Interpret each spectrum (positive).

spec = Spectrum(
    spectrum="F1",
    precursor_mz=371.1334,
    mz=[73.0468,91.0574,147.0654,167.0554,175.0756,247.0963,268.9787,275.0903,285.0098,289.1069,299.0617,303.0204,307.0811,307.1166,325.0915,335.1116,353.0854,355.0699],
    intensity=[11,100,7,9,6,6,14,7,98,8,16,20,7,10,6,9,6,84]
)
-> Reads as siloxane background ion. RT = 8.8 min

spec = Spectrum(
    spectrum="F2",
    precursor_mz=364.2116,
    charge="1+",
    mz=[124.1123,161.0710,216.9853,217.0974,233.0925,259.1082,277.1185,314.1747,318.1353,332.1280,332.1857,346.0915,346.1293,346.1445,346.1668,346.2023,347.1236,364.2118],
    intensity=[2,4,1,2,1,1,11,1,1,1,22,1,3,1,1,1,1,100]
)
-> Ion C20H30NO5+, likely [M+H]+ of C20H29NO5; structure open. This scan alone may not settle the call. RT = 8.8 min.
Peaks: 364.2118: C20H30NO5+ (precursor); 346.2023: C20H28NO4+; 332.1857: C19H26NO4+; 314.1747: C19H24NO3+; 124.1123: C8H14N+

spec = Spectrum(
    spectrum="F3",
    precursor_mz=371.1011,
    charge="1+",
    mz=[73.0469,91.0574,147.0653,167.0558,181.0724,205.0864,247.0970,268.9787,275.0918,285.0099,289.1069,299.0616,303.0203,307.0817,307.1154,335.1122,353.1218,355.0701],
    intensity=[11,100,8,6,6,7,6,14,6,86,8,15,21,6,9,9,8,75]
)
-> Tentatively COC(=O)CCN1CCN(c2cccc(SC(F)(F)F)c2)CC1 or a related isomer (C15H19F3N2O2S, [M+Na]+). RT = 8.8 min.
Peaks: 355.0701: C14H15F3N2NaO2S+; 289.1069: C14H19F2O2S+; 275.0918: C13H17F2O2S+; 205.0864: C10H15F2S+; 91.0574: C4H11S+

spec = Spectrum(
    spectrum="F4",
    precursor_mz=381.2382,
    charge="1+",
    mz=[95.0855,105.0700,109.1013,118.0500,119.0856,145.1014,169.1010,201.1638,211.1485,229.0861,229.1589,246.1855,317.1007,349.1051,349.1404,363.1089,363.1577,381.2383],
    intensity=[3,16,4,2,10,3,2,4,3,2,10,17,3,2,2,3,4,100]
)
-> Ion formula probably C20H33N2O5+. Another ion of the same compound would help confirm this. RT = 8.8 min.
Peaks: 381.2383: C20H33N2O5+ (precursor); 246.1855: C16H24NO+; 229.1589: C16H21O+; 201.1638: C15H21+; 169.1010: C13H13+; 145.1014: C11H13+; 119.0856: C9H11+; 118.0500: C4H8NO3+; 109.1013: C8H13+; 105.0700: C8H9+; 95.0855: C7H11+

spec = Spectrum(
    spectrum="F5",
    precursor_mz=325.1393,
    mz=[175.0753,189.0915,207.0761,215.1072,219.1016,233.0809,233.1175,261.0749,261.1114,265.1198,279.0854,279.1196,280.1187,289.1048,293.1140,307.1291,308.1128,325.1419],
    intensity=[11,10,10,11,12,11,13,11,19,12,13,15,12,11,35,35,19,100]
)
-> Precursor loses NH3 to 308.1128, H2O to 307.1291, CH4O to 293.1140, CH3NO to 280.1187. No confident formula. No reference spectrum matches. RT = 8.8 min

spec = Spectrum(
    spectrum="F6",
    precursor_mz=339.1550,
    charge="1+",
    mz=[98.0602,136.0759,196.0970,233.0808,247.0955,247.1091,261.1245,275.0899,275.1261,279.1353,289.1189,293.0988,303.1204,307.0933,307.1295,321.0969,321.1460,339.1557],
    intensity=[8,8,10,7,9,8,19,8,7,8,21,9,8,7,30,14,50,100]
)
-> Ion formula C16H23N2O6+; adduct and structure open. Another ion of the same compound would help confirm this. RT = 8.8 min.
Peaks: 339.1557: C16H23N2O6+ (precursor); 307.1295: C15H19N2O5+; 289.1189: C15H17N2O4+; 261.1245: C14H17N2O3+; 233.0808: C13H13O4+; 196.0970: C10H14NO3+; 136.0759: C8H10NO+; 98.0602: C5H8NO+

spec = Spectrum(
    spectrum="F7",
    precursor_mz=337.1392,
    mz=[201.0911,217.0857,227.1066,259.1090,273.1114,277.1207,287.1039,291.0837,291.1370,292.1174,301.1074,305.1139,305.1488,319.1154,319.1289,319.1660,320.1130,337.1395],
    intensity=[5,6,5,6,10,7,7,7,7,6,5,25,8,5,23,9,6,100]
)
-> Ion C16H21N2O6+, likely [M+H]+ of C16H20N2O6; structure open. This scan alone may not settle the call. RT = 8.8 min.
Peaks: 337.1395: C16H21N2O6+ (precursor); 320.1130: C16H18NO6+; 319.1289: C16H19N2O5+; 305.1139: C15H17N2O5+; 292.1174: C15H18NO5+; 227.1066: C15H15O2+; 217.0857: C13H13O3+; 201.0911: C13H13O2+

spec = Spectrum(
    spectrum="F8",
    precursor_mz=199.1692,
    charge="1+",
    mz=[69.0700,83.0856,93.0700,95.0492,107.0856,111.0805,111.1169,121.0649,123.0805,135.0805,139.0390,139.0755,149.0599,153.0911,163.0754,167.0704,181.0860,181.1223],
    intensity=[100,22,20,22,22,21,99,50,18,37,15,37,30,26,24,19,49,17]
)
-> Tentatively 5-Dodecanolide, CCCCCCCC1CCCC(=O)O1 (C12H22O2, [M+H]+). RT = 8.8 min.
Chance of each structure for C12H22O2 [M+H]+: 5-Dodecanolide, CCCCCCCC1CCCC(=O)O1, p=56%; other, p=44%
Peaks: 111.1169: C8H15+; 111.0805: C7H11O+; 107.0856: C8H11+; 95.0492: C6H7O+; 93.0700: C7H9+; 83.0856: C6H11+; 69.0700: C5H9+

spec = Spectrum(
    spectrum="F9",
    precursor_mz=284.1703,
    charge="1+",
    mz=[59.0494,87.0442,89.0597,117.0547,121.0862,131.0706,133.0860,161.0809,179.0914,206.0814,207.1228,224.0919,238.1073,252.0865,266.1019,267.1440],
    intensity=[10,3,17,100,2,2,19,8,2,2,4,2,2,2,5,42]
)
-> Tentatively COC(=O)COCCOCCOCCOCCO (C11H22O7, [M+NH4]+). RT = 8.8 min.
Chance of each structure for C11H22O7 [M+NH4]+: COC(=O)COCCOCCOCCOCCO, p=69%; other, p=31%
Peaks: 267.1440: C11H23O7+; 207.1228: C9H19O5+; 133.0860: C6H13O3+; 117.0547: C5H9O3+; 89.0597: C4H9O2+; 59.0494: C3H7O+

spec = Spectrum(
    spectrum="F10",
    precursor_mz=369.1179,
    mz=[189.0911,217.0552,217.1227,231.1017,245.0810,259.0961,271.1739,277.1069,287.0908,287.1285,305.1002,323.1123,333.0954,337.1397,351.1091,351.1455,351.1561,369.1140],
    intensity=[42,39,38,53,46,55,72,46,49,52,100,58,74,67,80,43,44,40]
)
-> Ion C17H21O9+, likely [M+H]+ of C17H20O9; structure open. RT = 8.9 min.
Peaks: 369.1140: C17H21O9+ (precursor); 323.1123: C16H19O7+; 287.0908: C16H15O5+; 277.1069: C15H17O5+; 259.0961: C15H15O4+; 245.0810: C14H13O4+; 231.1017: C14H15O3+; 217.1227: C14H17O2+; 217.0552: C5H13O9+; 189.0911: C12H13O2+

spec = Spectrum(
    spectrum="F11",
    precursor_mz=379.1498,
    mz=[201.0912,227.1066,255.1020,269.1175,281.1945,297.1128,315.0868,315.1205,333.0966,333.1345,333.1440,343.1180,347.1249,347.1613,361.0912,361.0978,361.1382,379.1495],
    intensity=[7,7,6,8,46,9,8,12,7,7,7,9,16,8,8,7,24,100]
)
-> Precursor loses CH4O to 347.1249, CH2O2 to 333.1440. No confident formula. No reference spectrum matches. RT = 8.9 min

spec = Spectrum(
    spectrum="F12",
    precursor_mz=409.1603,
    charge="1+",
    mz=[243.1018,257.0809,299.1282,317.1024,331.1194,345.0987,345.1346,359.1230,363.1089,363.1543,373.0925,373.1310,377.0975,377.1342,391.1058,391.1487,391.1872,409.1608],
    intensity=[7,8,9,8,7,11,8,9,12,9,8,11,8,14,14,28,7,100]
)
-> Reads as metal adduct ion. RT = 8.9 min

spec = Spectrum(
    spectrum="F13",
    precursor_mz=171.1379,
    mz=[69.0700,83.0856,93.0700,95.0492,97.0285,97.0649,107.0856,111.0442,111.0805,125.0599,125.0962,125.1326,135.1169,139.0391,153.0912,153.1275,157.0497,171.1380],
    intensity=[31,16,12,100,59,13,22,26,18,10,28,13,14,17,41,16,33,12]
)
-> Ion C10H19O2+, likely [M+H]+ of C10H18O2; structure open. Some main peaks are unassigned, so the spectrum may be mixed. RT = 8.9 min

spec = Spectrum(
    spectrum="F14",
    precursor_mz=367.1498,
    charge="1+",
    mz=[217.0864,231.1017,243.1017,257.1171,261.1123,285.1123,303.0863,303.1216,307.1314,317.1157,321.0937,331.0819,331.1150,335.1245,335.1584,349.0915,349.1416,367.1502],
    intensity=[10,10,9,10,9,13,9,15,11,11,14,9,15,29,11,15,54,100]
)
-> Ion formula probably C17H23N2O7+. Another ion of the same compound would help confirm this. RT = 8.9 min.
Peaks: 367.1502: C17H23N2O7+ (precursor); 335.1245: C16H19N2O6+; 303.0863: C16H15O6+; 261.1123: C15H17O4+; 257.1171: C16H17O3+; 243.1017: C15H15O3+; 231.1017: C14H15O3+; 217.0864: C13H13O3+

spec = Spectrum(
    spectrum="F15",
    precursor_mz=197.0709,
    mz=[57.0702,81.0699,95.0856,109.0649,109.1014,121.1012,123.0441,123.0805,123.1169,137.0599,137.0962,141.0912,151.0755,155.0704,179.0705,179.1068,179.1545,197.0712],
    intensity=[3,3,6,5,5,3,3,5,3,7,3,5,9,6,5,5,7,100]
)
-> By mass alone: 137.0962 C9H13O+, 123.0805 C8H11O+, 121.1012 C9H13+, 109.1014 C8H13+, 109.0649 C7H9O+, 95.0856 C7H11+, 81.0699 C6H9+, 57.0702 C4H9+. No confident formula. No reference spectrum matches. RT = 8.9 min

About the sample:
Source given for the study: environmental samples
Study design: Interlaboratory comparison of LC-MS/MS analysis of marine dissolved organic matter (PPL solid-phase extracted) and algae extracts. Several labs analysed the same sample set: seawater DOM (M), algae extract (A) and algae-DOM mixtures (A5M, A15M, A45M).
Sample metadata: material: algae extract 45% in marine DOM; extract: PPL solid-phase extraction; method: laboratory 24
Title: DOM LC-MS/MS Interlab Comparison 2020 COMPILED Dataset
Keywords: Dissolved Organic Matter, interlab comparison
